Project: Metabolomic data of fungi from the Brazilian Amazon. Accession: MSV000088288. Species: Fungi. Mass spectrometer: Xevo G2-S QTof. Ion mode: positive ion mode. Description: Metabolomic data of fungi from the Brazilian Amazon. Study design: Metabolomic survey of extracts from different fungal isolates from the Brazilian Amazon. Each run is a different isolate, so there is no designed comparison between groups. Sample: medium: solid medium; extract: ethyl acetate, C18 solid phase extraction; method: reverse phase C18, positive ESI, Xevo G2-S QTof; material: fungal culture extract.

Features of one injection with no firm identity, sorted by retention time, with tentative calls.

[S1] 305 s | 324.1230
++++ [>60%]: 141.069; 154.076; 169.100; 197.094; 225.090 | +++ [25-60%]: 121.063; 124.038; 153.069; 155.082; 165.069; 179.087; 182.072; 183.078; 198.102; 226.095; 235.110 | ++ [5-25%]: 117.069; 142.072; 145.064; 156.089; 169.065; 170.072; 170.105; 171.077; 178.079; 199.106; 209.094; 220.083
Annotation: Best ion formula, uncertain: C19H18NO4+. Possibly formed in the source.

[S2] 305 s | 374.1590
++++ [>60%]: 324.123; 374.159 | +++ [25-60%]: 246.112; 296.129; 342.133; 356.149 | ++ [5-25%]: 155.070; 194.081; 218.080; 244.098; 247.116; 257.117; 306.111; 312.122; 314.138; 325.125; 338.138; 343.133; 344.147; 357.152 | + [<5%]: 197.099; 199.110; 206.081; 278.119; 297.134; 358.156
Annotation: C20H24NO6+; most likely C20H23NO6 as [M+H]+. No structure assigned.
Peak assignments: m/z 155.070 C8H11O3+ | m/z 194.081 C10H12NO3+ | m/z 206.081 C11H12NO3+ | m/z 218.080 C12H12NO3+ | m/z 244.098 C14H14NO3+ | m/z 246.112 C14H16NO3+ | m/z 257.117 C16H17O3+ | m/z 296.129 C18H18NO3+ loss of C2H6O3 | m/z 312.122 C18H18NO4+ loss of C2H6O2 | m/z 314.138 C18H20NO4+ loss of C2H4O2 | m/z 324.123 C19H18NO4+ loss of CH6O2 | m/z 338.138 C20H20NO4+ loss of 2 H2O | m/z 342.133 C19H20NO5+ loss of CH4O | m/z 356.149 C20H22NO5+ loss of H2O | m/z 374.159 C20H24NO6+ precursor

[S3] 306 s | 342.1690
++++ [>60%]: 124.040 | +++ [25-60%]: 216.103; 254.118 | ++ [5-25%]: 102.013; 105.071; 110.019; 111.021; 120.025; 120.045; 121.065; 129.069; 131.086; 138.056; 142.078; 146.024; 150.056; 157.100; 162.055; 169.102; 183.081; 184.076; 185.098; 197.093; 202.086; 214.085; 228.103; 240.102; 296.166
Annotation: Best ion formula, uncertain: C20H24NO4+.
Peak assignments: m/z 105.071 C8H9+ | m/z 120.045 C7H6NO+ | m/z 121.065 C8H9O+ | m/z 124.040 C6H6NO2+ | m/z 131.086 C10H11+ | m/z 138.056 C7H8NO2+ | m/z 142.078 C11H10+• | m/z 150.056 C8H8NO2+ | m/z 157.100 C12H13+ | m/z 162.055 C9H8NO2+ | m/z 169.102 C13H13+ | m/z 183.081 C13H11O+ | m/z 184.076 C12H10NO+ | m/z 185.098 C13H13O+ | m/z 202.086 C12H12NO2+ | m/z 214.085 C13H12NO2+ | m/z 216.103 C13H14NO2+ | m/z 228.103 C14H14NO2+ | m/z 240.102 C15H14NO2+ | m/z 254.118 C16H16NO2+ loss of C4H8O2 | m/z 296.166 C19H22NO2+ loss of CH2O2

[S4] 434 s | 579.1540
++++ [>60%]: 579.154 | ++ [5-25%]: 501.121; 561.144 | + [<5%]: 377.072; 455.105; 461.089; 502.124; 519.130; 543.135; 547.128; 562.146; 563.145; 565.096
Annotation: C30H27O12+; most likely C30H26O12 as [M+H]+. No structure assigned. This scan alone may not settle the call.
Peak assignments: m/z 377.072 C14H17O12+ | m/z 461.089 C25H17O9+ | m/z 501.121 C28H21O9+ loss of C2H6O3 | m/z 519.130 C28H23O10+ loss of C2H4O2 | m/z 579.154 C30H27O12+ precursor

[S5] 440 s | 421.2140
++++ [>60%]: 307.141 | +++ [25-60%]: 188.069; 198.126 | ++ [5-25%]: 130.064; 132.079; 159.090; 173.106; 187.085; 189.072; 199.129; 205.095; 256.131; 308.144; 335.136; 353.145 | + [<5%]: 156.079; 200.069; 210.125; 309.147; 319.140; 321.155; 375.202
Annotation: C25H29N2O4+; most likely C25H28N2O4 as [M+H]+. No structure assigned.
